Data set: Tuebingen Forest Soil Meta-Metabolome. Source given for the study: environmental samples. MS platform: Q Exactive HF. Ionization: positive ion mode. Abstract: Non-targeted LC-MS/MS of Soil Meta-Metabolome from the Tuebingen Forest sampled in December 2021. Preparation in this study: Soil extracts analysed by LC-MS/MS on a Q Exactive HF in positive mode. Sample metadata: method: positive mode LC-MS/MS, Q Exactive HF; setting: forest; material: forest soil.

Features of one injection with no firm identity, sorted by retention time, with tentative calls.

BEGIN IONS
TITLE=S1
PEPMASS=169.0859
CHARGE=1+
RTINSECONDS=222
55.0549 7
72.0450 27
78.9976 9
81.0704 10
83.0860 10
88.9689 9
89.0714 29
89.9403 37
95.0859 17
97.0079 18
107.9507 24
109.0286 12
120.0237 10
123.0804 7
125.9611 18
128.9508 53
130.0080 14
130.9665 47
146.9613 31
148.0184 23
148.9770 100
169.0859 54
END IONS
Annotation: Mass differences fit C2H2O3 to 95.0859. Ion C9H13O3+, likely [M+H]+ of C9H12O3; structure open. Much of the strong signal is not assigned to this ion.

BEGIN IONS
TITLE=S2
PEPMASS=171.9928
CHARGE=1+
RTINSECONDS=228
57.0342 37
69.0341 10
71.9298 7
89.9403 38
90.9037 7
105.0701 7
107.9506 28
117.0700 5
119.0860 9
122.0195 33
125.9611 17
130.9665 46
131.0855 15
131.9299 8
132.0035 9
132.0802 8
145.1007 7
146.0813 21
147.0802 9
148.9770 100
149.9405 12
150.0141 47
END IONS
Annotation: Likely iron adduct ion: FeC4H8N2O2+. This scan alone may not settle the call.

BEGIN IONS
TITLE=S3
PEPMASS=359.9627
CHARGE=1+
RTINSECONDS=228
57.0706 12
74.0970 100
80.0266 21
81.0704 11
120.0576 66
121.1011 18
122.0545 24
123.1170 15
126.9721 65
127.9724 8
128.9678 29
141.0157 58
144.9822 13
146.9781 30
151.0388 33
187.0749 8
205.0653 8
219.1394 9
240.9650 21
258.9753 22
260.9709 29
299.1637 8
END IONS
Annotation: Likely inorganic or metal-containing ion. This scan alone may not settle the call.

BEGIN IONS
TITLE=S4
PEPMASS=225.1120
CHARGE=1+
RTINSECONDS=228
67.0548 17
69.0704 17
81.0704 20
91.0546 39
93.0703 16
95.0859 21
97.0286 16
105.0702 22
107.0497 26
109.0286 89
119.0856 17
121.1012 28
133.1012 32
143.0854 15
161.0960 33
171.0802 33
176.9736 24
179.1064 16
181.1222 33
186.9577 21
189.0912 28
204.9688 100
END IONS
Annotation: Mass differences fit 2 H2O to 189.0912, CO2 to 181.1222, 3 H2O to 171.0802, CH2O2 + H2O to 161.0960. Ion C12H17O4+, likely [M+H]+ of C12H16O4; structure open.

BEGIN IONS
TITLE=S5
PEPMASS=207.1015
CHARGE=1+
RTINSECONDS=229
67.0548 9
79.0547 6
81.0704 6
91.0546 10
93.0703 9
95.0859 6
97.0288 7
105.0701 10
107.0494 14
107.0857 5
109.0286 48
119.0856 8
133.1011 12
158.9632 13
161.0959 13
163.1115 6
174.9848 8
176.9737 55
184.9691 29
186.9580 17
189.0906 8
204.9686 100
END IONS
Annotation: Mass differences fit CH2O2 to 161.0959. Best ion formula, uncertain: C12H15O3+. Much of the strong signal is not assigned to this ion.

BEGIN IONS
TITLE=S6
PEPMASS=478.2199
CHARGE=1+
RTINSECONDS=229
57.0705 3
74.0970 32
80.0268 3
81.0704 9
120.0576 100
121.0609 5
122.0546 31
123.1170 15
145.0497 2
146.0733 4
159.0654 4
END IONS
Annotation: By mass alone: 123.1170 C9H15+, 81.0704 C6H9+, 74.0970 C4H12N+. No formula scored well. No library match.

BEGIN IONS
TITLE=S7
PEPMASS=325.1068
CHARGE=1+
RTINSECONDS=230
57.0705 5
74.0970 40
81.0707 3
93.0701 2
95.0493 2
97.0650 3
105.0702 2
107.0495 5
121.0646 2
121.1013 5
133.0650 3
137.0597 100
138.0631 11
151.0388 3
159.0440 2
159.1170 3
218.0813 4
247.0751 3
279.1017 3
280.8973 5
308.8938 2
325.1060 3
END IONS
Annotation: Fragment formulas: 137.0597 C8H9O2+, 107.0495 C7H7O+, 57.0705 C4H9+. Best ion formula, uncertain: C19H17O5+.

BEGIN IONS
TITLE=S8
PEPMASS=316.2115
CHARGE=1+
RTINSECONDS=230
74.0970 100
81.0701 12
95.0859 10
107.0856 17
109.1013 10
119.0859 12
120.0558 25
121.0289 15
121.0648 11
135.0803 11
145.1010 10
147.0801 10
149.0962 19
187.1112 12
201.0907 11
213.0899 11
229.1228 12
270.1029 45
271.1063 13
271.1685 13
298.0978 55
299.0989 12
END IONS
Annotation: Best ion formula, uncertain: C16H30NO5+.
Candidates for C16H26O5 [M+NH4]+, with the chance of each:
  Artemether, COC1OC2OC3(C)CCC4C(C)CCC(C1C)C24OO3, p=21%
  other, p=79%

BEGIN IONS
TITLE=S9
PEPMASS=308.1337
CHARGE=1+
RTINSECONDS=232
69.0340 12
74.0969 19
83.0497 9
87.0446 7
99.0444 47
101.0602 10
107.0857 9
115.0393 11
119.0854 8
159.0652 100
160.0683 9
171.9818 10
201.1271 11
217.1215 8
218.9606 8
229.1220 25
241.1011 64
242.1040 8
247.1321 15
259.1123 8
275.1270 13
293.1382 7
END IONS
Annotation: Best ion formula, uncertain: C12H22NO8+.

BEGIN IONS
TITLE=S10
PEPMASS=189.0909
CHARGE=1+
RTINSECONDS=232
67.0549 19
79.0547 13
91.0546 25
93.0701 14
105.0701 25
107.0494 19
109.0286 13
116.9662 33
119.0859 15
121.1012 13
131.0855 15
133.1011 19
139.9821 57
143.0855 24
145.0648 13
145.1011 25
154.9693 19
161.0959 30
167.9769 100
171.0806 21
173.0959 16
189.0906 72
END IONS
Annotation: Mass differences fit H2O to 171.0806, CO to 161.0959, CO2 to 145.1011, CH2O2 to 143.0855. Assigned ions: 161.0959 C11H13O+, 145.1011 C11H13+, 105.0701 C8H9+. Best ion formula, uncertain: C12H13O2+.

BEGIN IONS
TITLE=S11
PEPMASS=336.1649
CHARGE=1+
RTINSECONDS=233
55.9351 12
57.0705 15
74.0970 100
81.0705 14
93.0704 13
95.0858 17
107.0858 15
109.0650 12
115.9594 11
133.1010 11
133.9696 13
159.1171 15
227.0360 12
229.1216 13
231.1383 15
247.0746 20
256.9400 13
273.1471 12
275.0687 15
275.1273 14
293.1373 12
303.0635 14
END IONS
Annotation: Main product ions: 95.0858 C7H11+, 74.0970 C4H12N+. Best ion formula, uncertain: C14H26NO8+.

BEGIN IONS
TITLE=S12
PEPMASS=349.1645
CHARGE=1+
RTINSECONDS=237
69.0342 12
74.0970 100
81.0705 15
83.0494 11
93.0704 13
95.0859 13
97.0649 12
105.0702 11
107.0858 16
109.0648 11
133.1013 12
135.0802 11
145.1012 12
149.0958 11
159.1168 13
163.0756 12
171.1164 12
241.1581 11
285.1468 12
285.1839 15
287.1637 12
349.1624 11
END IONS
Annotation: Ion C19H25O6+, likely [M+H]+ of C19H24O6; structure open.

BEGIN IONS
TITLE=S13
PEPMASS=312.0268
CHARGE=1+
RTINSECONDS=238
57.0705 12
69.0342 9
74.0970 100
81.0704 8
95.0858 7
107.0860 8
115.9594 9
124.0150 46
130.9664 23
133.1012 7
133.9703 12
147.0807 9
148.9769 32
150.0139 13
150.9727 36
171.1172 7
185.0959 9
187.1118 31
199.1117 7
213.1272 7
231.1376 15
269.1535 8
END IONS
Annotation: By mass alone: 107.0860 C8H11+, 95.0858 C7H11+, 81.0704 C6H9+, 74.0970 C4H12N+. No formula scored well. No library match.

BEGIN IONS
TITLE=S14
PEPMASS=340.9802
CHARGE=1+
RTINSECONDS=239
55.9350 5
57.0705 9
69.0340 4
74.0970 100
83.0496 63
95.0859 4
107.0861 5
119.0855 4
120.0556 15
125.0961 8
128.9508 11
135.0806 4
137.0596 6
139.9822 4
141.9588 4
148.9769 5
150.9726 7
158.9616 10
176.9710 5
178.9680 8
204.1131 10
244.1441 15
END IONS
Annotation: By mass alone: 125.0961 C8H13O+, 120.0556 C6H6N3+, 107.0861 C8H11+, 83.0496 C5H7O+, 74.0970 C4H12N+. No formula scored well. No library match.

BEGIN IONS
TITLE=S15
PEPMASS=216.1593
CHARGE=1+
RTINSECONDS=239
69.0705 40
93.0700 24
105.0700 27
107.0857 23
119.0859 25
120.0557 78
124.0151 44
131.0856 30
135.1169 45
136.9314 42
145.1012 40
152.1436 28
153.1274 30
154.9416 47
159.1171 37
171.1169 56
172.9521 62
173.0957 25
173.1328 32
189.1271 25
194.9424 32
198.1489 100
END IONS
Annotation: Mass differences fit H2O to 198.1489, CH2O2 + H2O to 152.1436. Assigned ions: 198.1489 C11H20NO2+, 145.1012 C11H13+, 135.1169 C10H15+, 69.0705 C5H9+. The ion is C11H22NO3+.
